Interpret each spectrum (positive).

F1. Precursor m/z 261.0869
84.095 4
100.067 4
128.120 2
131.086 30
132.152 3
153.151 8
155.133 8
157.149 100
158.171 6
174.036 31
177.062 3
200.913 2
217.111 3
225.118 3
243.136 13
The ion is C8H18N2NaO4S+. A better scan would help confirm this. Much of the strong signal is not assigned to this ion. Observed at 1.9 min.

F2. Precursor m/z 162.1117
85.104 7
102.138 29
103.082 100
Ion formula probably C7H16NO3+. A better scan would help confirm this. Much of the strong signal is not assigned to this ion. Observed at 1.9 min.

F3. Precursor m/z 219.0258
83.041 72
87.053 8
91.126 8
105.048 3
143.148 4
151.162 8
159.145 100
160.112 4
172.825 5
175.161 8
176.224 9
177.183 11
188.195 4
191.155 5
Likely inorganic or metal-containing ion. A better scan would help confirm this. Confidence 0.76. Observed at 1.9 min.

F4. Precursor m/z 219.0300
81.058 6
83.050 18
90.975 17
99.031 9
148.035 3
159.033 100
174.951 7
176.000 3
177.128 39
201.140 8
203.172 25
Likely inorganic or metal-containing ion. A better scan would help confirm this. Confidence 0.78. Observed at 1.9 min.

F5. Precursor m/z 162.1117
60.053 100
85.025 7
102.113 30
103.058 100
Ion formula probably C7H16NO3+. A better scan would help confirm this. Much of the strong signal is not assigned to this ion. Observed at 1.9 min.

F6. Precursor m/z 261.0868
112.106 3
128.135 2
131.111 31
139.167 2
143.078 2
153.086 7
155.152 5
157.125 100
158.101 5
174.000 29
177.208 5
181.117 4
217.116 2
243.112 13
The ion is C8H18N2NaO4S+. A better scan would help confirm this. Much of the strong signal is not assigned to this ion. Observed at 1.9 min.

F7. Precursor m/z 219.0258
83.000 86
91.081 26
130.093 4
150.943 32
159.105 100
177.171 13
Likely inorganic or metal-containing ion. A better scan would help confirm this. Confidence 0.76. Observed at 1.8 min.

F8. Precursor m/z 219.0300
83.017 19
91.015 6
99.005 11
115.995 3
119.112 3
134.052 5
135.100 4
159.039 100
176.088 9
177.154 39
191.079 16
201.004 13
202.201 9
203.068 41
Likely inorganic or metal-containing ion. A better scan would help confirm this. Confidence 0.78. Observed at 1.9 min.

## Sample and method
Source: Homo sapiens
Instrument: LTQ Orbitrap Velos (Thermo Scientific)
Preparation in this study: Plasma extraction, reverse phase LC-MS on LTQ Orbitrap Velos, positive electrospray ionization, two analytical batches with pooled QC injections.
Material: maternal plasma
Data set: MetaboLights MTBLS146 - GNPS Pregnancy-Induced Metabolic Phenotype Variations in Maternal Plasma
